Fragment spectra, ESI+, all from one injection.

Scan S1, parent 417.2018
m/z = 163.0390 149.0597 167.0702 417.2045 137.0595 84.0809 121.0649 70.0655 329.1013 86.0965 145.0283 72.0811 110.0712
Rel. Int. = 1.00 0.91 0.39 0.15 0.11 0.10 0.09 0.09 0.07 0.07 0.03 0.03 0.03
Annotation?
Tentative formulas, best first: C22H29N2O6+ 0.85. The first would be C22H28N2O6 as [M+H]+. Assuming C22H29N2O6+: fragments: 329.1013 C18H17O6+, 167.0702 C9H11O3+, 163.0390 C9H7O3+, 149.0597 C9H9O2+, 137.0595 C8H9O2+, 121.0649 C8H9O+, 86.0965 C5H12N+, 84.0809 C5H10N+, 70.0655 C4H8N+. Observed at 2.5 min.

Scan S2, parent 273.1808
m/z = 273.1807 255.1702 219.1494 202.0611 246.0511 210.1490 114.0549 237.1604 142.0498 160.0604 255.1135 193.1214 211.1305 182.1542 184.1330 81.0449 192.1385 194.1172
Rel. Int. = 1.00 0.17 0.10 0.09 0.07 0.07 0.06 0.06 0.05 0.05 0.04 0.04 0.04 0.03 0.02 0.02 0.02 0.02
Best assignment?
Ion formula probably C13H25N2O4+. A better scan would help confirm this. Observed at 2.4 min.
Peak assignments: m/z 81.0449 C4H5N2+; m/z 114.0549 C5H8NO2+; m/z 142.0498 C6H8NO3+; m/z 160.0604 C6H10NO4+; m/z 182.1542 C11H20NO+; m/z 184.1330 C10H18NO2+; m/z 192.1385 C12H18NO+; m/z 193.1214 C12H17O2+; m/z 194.1172 C11H16NO2+; m/z 210.1490 C12H20NO2+; m/z 219.1494 C13H19N2O+; m/z 237.1604 C13H21N2O2+; m/z 255.1702 C13H23N2O3+; m/z 273.1807 C13H25N2O4+ (precursor)

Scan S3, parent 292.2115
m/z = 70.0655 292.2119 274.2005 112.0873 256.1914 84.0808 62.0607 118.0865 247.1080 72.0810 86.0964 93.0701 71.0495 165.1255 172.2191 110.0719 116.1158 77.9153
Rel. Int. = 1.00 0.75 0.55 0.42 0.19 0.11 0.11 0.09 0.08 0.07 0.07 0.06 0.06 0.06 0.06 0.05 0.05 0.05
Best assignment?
Ion C14H30NO5+, likely [M+H]+ of C14H29NO5; structure open. Observed at 2.3 min.
Peak assignments: m/z 62.0607 C2H8NO+; m/z 70.0655 C4H8N+; m/z 71.0495 C4H7O+; m/z 72.0810 C4H10N+; m/z 84.0808 C5H10N+; m/z 86.0964 C5H12N+; m/z 93.0701 C7H9+; m/z 118.0865 C5H12NO2+; m/z 256.1914 C14H26NO3+; m/z 274.2005 C14H28NO4+; m/z 292.2119 C14H30NO5+ (precursor)

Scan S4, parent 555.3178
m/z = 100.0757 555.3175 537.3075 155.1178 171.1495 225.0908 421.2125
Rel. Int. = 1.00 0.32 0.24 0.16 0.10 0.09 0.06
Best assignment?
Ion formula probably C30H43N4O6+. A better scan would help confirm this. Observed at 2.5 min.
Peak assignments: m/z 100.0757 C5H10NO+; m/z 155.1178 C8H15N2O+; m/z 171.1495 C9H19N2O+; m/z 225.0908 C15H13O2+; m/z 421.2125 C25H29N2O4+; m/z 537.3075 C30H41N4O5+; m/z 555.3175 C30H43N4O6+ (precursor)

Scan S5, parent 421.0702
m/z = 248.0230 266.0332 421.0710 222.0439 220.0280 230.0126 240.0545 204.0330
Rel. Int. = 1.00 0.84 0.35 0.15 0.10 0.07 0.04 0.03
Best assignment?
Tentative formulas, best first: C18H17N2O8S+ 0.69. The first would be C18H16N2O8S as [M+H]+. Assuming C18H17N2O8S+: peaks explained: 266.0332 C8H12NO7S+, 248.0230 C8H10NO6S+, 230.0126 C8H8NO5S+, 220.0280 C7H10NO5S+. Observed at 2.4 min.

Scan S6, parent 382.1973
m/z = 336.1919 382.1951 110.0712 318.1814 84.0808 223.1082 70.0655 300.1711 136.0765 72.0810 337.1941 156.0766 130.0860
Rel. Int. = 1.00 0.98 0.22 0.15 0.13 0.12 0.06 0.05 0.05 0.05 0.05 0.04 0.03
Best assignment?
Ion C18H28N3O6+, likely [M+H]+ of C18H27N3O6; structure open. A better scan would help confirm this. Observed at 2.4 min.
Peak assignments: m/z 70.0655 C4H8N+; m/z 72.0810 C4H10N+; m/z 84.0808 C5H10N+; m/z 110.0712 C5H8N3+; m/z 136.0765 C8H10NO+; m/z 223.1082 C11H15N2O3+; m/z 300.1711 C17H22N3O2+; m/z 318.1814 C17H24N3O3+; m/z 336.1919 C17H26N3O4+; m/z 382.1951 C18H28N3O6+ (precursor)

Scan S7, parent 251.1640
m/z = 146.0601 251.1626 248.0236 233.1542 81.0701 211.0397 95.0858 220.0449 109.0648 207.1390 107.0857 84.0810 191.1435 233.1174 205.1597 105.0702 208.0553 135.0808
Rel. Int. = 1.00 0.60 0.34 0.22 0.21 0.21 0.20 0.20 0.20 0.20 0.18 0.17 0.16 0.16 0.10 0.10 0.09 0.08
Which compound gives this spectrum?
Mass differences fit H2O to 233.1542, CH2O2 to 205.1597, C2H4O2 to 191.1435. Low-mass fragments fit 135.0808 C9H11O+, 109.0648 C7H9O+, 107.0857 C8H11+, 105.0702 C8H9+, 95.0858 C7H11+, 84.0810 C5H10N+, 81.0701 C6H9+. Commonly read as 84.0810 (lysine or pipecolate immonium), though other structures fit. Observed at 2.4 min.

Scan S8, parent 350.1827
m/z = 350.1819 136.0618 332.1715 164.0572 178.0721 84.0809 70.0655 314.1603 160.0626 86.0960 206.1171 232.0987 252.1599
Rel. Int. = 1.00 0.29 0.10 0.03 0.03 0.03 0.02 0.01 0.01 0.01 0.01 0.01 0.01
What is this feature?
Mass differences fit H2O to 332.1715. Tentative formulas, best first: C16H24N5O4+ 0.63. The first would be C16H23N5O4 as [M+H]+. Assuming C16H24N5O4+: assigned ions: 332.1715 C16H22N5O3+, 314.1603 C16H20N5O2+, 178.0721 C7H8N5O+, 164.0572 C6H6N5O+, 160.0626 C7H6N5+, 136.0618 C5H6N5+, 84.0809 C5H10N+, 70.0655 C4H8N+. Observed at 2.4 min.

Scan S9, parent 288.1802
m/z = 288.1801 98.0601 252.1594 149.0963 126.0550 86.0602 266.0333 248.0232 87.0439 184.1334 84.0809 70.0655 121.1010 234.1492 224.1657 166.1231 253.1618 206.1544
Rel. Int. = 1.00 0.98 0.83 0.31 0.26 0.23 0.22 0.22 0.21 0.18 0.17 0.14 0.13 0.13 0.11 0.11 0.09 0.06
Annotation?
Ion C14H26NO5+, likely [M+H]+ of C14H25NO5; structure open. Observed at 2.4 min.
Peak assignments: m/z 70.0655 C4H8N+; m/z 84.0809 C5H10N+; m/z 86.0602 C4H8NO+; m/z 87.0439 C4H7O2+; m/z 98.0601 C5H8NO+; m/z 121.1010 C9H13+; m/z 126.0550 C6H8NO2+; m/z 149.0963 C10H13O+; m/z 166.1231 C10H16NO+; m/z 184.1334 C10H18NO2+; m/z 206.1544 C13H20NO+; m/z 234.1492 C14H20NO2+; m/z 252.1594 C14H22NO3+; m/z 288.1801 C14H26NO5+ (precursor)

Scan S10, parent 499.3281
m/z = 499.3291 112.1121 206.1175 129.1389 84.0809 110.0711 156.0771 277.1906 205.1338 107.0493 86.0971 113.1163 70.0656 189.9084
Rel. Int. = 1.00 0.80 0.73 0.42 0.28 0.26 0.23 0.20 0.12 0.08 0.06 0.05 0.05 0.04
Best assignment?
[M+H]+ of C28H42N4O4; a weak lead is O=C(CCc1ccccc1O)NCCCNCCCCNCCCNC(=O)CCc1ccccc1O or something close to it. Class: Phenols. Observed at 2.5 min.
Ranked candidates for C28H42N4O4 [M+H]+: O=C(CCc1ccccc1O)NCCCNCCCCNCCCNC(=O)CCc1ccccc1O (17%); NCCCNCCCCN(CCCNC(=O)CCc1ccc(O)cc1)C(=O)CCc1ccc(O)cc1 (in silico) (7%); O=C(CCc1ccc(O)cc1)NCCCNCCCCNCCCNC(=O)CCc1ccc(O)cc1 (4%); none of these (72%)
Peak assignments: m/z 70.0656 C4H8N+; m/z 84.0809 C5H10N+; m/z 86.0971 C5H12N+; m/z 107.0493 C7H7O+; m/z 110.0711 C5H8N3+; m/z 112.1121 C7H14N+; m/z 129.1389 C7H17N2+; m/z 156.0771 C6H10N3O2+; m/z 205.1338 C12H17N2O+; m/z 206.1175 C12H16NO2+; m/z 277.1906 C16H25N2O2+; m/z 499.3291 C28H43N4O4+ (precursor)

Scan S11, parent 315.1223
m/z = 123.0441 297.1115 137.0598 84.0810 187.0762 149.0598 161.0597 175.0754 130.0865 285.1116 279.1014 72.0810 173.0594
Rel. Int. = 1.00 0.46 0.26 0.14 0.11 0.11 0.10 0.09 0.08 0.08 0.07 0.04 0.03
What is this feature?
Mass differences fit H2O to 297.1115. Low-mass fragments fit 130.0865 C6H12NO2+, 123.0441 C7H7O2+, 84.0810 C5H10N+. Observed at 2.4 min.

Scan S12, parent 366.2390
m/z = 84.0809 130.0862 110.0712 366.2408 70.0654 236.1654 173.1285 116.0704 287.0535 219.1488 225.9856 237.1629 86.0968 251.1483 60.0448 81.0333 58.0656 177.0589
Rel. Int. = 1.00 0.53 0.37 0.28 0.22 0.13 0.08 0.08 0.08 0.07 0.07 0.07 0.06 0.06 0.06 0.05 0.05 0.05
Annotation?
Low-mass fragments fit 173.1285 C8H17N2O2+, 130.0862 C6H12NO2+, 116.0704 C5H10NO2+, 110.0712 C5H8N3+, 86.0968 C5H12N+, 84.0809 C5H10N+, 70.0654 C4H8N+, 60.0448 C2H6NO+, 58.0656 C3H8N+. Commonly read as 110.0712 (histidine immonium), 84.0809 (lysine or pipecolate immonium), 70.0654 (proline immonium), though other structures fit. Tentative formulas, best first: C19H32N3O4+ 0.27. Observed at 2.5 min.

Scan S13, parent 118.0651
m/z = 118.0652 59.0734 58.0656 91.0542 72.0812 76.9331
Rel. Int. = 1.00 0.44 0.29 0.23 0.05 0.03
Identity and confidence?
Composition C8H8N+; not identified further. Observed at 2.4 min.

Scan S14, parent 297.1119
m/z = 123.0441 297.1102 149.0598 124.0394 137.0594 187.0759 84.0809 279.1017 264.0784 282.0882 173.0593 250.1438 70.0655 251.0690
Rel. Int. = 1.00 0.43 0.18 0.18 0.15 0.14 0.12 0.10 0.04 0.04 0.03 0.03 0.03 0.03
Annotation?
Mass differences fit H2O to 279.1017. Low-mass fragments fit 124.0394 C6H6NO2+, 123.0441 C7H7O2+, 84.0809 C5H10N+. Observed at 2.4 min.

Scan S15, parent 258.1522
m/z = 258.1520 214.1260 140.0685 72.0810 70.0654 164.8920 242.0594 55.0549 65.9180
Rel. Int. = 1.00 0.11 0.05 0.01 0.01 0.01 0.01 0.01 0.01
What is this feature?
Low-mass fragments fit 72.0810 C4H10N+, 70.0654 C4H8N+, 55.0549 C4H7+. Observed at 2.4 min.

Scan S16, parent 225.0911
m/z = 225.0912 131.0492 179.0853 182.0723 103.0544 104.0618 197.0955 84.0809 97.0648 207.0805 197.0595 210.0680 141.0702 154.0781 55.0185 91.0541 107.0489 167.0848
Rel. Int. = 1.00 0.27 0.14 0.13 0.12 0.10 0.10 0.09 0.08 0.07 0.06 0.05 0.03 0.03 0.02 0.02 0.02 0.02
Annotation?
Mass differences fit H2O to 207.0805, CO to 197.0955, C2H4 to 197.0595, CH2O2 to 179.0853. Low-mass fragments fit 141.0702 C11H9+, 103.0544 C8H7+, 91.0541 C7H7+, 84.0809 C5H10N+, 55.0185 C3H3O+. Commonly read as 84.0809 (lysine or pipecolate immonium), though other structures fit. Observed at 2.5 min.

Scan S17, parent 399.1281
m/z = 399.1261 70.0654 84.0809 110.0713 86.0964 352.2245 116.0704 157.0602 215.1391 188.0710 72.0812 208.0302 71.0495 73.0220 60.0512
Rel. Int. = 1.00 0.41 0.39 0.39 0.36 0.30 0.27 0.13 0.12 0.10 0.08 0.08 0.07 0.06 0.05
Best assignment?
Tentatively Riboflavin, Cc1cc2nc3c(=O)[nH]c(=O)nc-3n(CC(O)C(O)C(O)CO)c2cc1C (C17H20N4O6, [M+Na]+). Observed at 2.5 min.
Ranked candidates for C17H20N4O6 [M+Na]+: Riboflavin, Cc1cc2nc3c(=O)[nH]c(=O)nc-3n(CC(O)C(O)C(O)CO)c2cc1C (70%); none of these (30%)
Peak assignments: m/z 70.0654 C4H8N+; m/z 71.0495 C4H7O+; m/z 72.0812 C4H10N+; m/z 84.0809 C5H10N+; m/z 86.0964 C5H12N+; m/z 110.0713 C5H8N3+; m/z 116.0704 C5H10NO2+; m/z 157.0602 C6H9N2O3+; m/z 188.0710 C11H10NO2+; m/z 399.1261 C17H20N4NaO6+ (precursor)

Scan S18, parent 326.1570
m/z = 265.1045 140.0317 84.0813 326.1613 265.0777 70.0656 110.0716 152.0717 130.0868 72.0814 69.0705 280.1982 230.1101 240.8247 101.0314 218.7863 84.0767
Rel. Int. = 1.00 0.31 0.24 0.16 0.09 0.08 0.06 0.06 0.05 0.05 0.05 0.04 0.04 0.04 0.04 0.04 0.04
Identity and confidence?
Low-mass fragments fit 130.0868 C6H12NO2+, 84.0813 C5H10N+, 70.0656 C4H8N+. Commonly read as 84.0813 (lysine or pipecolate immonium), though other structures fit. Tentative formulas, best first: C14H25NNaO6+ 0.13. Observed at 2.3 min.

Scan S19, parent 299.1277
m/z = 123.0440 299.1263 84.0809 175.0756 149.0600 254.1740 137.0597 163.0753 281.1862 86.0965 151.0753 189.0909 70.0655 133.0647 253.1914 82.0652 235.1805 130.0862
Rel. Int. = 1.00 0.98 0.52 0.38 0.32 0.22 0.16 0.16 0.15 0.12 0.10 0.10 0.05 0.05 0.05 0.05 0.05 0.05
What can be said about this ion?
Low-mass fragments fit 123.0440 C7H7O2+, 86.0965 C5H12N+, 84.0809 C5H10N+, 70.0655 C4H8N+. Commonly read as 84.0809 (lysine or pipecolate immonium), though other structures fit. Observed at 2.5 min.

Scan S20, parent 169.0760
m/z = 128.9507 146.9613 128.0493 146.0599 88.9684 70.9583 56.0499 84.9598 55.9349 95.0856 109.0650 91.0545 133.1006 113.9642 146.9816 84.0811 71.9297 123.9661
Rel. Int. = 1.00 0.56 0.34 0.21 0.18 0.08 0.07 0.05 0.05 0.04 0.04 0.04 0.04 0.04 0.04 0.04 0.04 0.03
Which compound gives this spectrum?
Reads as calcium adduct ion (CaC5H13N4+). A better scan would help confirm this. Observed at 2.3 min.

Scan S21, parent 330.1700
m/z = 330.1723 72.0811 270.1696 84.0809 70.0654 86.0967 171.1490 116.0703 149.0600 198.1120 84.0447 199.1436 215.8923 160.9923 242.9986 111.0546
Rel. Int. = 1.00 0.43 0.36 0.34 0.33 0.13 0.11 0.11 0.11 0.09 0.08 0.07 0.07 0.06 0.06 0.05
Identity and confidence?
Low-mass fragments fit 116.0703 C5H10NO2+, 111.0546 C5H7N2O+, 86.0967 C5H12N+, 84.0809 C5H10N+, 84.0447 C4H6NO+, 72.0811 C4H10N+, 70.0654 C4H8N+. Commonly read as 86.0967 (leucine or isoleucine immonium), 84.0809 (lysine or pipecolate immonium), 84.0447 (glutamate or glutamine fragment), though other structures fit. Observed at 2.5 min.

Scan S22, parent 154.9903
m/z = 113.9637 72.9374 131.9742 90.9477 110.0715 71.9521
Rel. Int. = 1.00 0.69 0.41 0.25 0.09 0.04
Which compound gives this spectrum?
Likely inorganic or metal-containing ion. Observed at 2.5 min.

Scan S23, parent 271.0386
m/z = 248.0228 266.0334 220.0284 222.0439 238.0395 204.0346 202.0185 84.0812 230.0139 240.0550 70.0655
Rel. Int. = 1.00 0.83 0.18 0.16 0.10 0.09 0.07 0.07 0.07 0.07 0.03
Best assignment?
Likely metal adduct ion. Observed at 2.4 min.

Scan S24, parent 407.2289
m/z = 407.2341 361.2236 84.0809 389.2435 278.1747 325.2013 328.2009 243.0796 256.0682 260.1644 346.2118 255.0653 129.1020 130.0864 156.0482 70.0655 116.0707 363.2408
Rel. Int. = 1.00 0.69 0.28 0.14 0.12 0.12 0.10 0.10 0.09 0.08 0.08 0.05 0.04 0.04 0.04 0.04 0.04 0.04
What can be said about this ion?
Mass differences fit CH2O2 to 361.2236. Low-mass fragments fit 130.0864 C6H12NO2+, 116.0707 C5H10NO2+, 84.0809 C5H10N+, 70.0655 C4H8N+. Commonly read as 84.0809 (lysine or pipecolate immonium), though other structures fit. Tentative formulas, best first: C20H31N4O5+ 0.43. Observed at 2.5 min.

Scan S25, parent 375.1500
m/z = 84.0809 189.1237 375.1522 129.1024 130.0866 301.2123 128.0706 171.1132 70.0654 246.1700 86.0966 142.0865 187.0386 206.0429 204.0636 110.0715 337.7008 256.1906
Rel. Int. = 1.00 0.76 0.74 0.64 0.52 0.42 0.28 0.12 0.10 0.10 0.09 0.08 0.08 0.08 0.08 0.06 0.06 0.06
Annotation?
Low-mass fragments fit 142.0865 C7H12NO2+, 130.0866 C6H12NO2+, 129.1024 C6H13N2O+, 128.0706 C6H10NO2+, 86.0966 C5H12N+, 84.0809 C5H10N+, 70.0654 C4H8N+. Commonly read as 84.0809 (lysine or pipecolate immonium), though other structures fit. Tentative formulas, best first: C14H23N4O8+ 0.09. Observed at 2.5 min.

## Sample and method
Species: Mus musculus
Instrument: Q Exactive
Material: stool
Time: post stress
Method: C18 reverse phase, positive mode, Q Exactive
Extract: methanol-water (1:1)
Strain: C57BL/6N
Treatment: MV
Latitude and longitude as deposited: 42.06 N, 87.67 W
Sleep: ad libitum
Data set: ONR Primary - Stool
